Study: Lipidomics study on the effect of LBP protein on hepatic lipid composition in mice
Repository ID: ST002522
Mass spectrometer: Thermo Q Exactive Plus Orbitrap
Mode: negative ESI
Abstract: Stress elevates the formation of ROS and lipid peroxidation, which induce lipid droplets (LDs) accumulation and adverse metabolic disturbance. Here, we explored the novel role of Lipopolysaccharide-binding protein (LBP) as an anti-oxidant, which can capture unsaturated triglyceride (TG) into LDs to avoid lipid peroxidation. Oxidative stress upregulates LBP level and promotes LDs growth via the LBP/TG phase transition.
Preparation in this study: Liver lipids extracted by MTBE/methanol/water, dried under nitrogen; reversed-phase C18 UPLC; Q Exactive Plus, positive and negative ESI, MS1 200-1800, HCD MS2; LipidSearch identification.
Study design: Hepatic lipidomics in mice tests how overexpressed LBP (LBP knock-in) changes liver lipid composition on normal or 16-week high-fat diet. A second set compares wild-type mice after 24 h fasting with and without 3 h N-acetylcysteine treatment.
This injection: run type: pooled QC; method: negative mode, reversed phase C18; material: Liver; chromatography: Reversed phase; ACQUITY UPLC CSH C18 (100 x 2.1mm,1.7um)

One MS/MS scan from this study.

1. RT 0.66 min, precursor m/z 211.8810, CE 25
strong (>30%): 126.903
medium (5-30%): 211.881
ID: Reads as inorganic or metal-containing ion. (p = 0.65)
